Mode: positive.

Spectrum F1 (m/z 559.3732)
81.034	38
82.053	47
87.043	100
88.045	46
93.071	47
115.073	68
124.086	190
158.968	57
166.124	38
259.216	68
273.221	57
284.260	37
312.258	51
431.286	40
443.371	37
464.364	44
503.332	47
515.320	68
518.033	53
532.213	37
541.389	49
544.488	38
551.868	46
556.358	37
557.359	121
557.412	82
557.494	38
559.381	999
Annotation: Low-mass fragments fit 87.043 C4H7O2+, 81.034 C5H5O+. It comes off at 9.5 min.

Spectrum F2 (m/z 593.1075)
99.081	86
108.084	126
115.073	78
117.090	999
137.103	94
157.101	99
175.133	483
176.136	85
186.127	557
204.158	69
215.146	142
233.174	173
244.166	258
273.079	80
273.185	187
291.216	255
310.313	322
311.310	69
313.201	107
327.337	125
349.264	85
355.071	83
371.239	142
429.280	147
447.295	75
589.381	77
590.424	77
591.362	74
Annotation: Low-mass fragments fit 157.101 C12H13+, 99.081 C6H11O+. It comes off at 9.1 min.

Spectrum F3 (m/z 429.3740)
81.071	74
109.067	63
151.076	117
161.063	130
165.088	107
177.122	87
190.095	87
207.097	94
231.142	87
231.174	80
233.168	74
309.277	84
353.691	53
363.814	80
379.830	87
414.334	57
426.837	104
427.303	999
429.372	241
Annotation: Ion formula C29H49O2+; adduct and structure open. A better scan would help confirm this. Some main peaks are unassigned, so the spectrum may be mixed. It comes off at 9.1 min.

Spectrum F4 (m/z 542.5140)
87.043	192	C4H7O2+
115.075	53	C6H11O2+
117.088	49
149.132	55	C11H17+
175.129	61
186.122	59
211.863	63
252.268	394	C17H34N+
255.904	61
270.280	301	C17H36NO+
271.286	79
272.252	133
272.291	59
273.954	57
283.301	59
330.782	67
359.103	53
431.369	81
495.250	71
506.488	77
507.494	65
524.503	999	C33H66NO3+ (H2O lost)
524.758	59
525.511	433
526.510	166
539.535	136
540.541	338
542.514	963	C33H68NO4+ (precursor)
Annotation: Probably Cer 33:0;O3, C33H67NO4, as [M+H]+. It comes off at 9.4 min.

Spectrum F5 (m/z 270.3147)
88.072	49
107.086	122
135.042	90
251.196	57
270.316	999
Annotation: Tentative composition C18H40N+. It comes off at 9.4 min.

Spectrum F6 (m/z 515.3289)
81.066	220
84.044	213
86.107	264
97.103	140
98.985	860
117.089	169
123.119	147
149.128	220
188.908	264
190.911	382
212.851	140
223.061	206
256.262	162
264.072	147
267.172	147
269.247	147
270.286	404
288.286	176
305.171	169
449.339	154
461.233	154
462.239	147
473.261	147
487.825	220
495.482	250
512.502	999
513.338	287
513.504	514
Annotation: Low-mass fragments fit 149.128 C6H17N2O2+, 84.044 C4H6NO+. It comes off at 9.3 min.

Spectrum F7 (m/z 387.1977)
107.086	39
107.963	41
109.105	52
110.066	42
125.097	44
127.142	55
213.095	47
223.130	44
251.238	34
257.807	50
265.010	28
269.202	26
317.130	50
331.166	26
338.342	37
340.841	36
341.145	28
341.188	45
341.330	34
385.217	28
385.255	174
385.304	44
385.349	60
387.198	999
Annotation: Low-mass fragments fit 125.097 C8H13O+, 107.086 C8H11+. It comes off at 9.4 min.

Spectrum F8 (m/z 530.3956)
117.088	45
136.088	65
164.083	205	C10H12O2+•
165.091	482	C10H13O2+
166.094	39
190.904	47
205.121	88	C13H17O2+
430.380	999	C29H50O2+•
431.385	310
432.389	89
510.489	38
528.408	31
Annotation: Tentative composition C34H53NNaO2+. This ion alone may not settle the call. It comes off at 9.2 min.

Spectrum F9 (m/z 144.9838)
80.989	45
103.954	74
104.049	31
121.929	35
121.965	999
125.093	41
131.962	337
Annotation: Tentative composition C5H2N2NaS+. A better scan would help confirm this. Some main peaks are unassigned, so the spectrum may be mixed. It comes off at 9.8 min.

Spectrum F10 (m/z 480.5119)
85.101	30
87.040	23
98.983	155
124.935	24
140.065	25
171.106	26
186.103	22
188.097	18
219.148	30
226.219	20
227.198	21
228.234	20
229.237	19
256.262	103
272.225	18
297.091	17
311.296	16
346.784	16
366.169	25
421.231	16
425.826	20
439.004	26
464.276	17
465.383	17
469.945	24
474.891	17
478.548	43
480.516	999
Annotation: Tentative composition C32H66NO+. A better scan would help confirm this. It comes off at 9.5 min.

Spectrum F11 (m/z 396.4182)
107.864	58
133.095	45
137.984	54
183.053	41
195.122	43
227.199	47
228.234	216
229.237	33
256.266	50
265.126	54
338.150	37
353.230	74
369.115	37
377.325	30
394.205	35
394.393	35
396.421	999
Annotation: Tentative composition C26H54NO+. It comes off at 9.4 min.

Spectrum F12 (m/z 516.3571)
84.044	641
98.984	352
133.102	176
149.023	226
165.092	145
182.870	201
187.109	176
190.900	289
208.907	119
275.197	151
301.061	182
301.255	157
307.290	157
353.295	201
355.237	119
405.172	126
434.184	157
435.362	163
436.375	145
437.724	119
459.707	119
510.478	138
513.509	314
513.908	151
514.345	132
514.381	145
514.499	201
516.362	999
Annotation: Low-mass fragments fit 133.102 C10H13+, 84.044 C4H6NO+. It comes off at 9.5 min.

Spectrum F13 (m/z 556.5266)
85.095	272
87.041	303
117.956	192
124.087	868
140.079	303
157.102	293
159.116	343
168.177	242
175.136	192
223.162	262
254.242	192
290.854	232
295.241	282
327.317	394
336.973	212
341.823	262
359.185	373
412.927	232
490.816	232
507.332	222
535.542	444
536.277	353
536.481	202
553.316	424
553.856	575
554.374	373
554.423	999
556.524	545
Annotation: Low-mass fragments fit 159.116 C12H15+, 157.102 C12H13+. It comes off at 9.3 min.

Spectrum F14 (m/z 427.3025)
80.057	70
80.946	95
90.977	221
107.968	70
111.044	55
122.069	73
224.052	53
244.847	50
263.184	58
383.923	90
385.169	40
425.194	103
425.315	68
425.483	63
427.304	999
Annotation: Tentative composition C22H44NaO6+. A better scan would help confirm this. It comes off at 9.7 min.

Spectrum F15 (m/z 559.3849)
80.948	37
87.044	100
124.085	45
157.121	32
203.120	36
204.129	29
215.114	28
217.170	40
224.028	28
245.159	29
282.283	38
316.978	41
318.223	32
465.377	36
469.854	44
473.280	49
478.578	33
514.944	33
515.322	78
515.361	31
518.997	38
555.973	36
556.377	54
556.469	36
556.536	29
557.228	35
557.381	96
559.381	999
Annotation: Low-mass fragments fit 87.044 C4H7O2+. It comes off at 9.9 min.

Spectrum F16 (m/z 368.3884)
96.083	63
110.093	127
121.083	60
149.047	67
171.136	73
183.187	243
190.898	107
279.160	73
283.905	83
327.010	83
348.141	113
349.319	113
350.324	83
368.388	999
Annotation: Tentative composition C24H50NO+. A better scan would help confirm this. It comes off at 9.5 min.

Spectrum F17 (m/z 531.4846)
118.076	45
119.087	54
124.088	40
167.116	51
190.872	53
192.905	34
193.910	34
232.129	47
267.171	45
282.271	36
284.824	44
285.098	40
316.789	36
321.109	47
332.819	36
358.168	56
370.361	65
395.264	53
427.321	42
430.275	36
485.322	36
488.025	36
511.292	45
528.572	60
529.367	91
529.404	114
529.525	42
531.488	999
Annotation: Ion formula C32H64N2NaO2+; adduct and structure open. This ion alone may not settle the call. It comes off at 9.7 min.

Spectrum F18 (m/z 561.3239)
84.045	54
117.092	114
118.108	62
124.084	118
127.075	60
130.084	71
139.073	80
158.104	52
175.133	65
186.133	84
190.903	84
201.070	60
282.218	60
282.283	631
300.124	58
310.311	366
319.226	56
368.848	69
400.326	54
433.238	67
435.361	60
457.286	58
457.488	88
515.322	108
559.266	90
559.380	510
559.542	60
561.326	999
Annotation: Low-mass fragments fit 117.092 C6H13O2+, 84.045 C4H6NO+. It comes off at 9.4 min.

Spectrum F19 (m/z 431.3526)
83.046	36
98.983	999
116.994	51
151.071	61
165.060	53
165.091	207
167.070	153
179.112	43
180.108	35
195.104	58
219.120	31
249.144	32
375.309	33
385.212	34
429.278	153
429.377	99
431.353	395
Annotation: Ion formula C28H47O3+; adduct and structure open. A better scan would help confirm this. Some main peaks are unassigned, so the spectrum may be mixed. It comes off at 9.2 min.

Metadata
Organism or sample type: Homo sapiens
Acquired on: maXis
Study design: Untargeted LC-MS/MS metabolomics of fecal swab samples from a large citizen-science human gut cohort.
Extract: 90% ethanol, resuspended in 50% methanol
Material: feces
Clinical group: unhealthy (not otherwise specified)
Dataset: AmericanGut3K dataset
Tags: Fecal
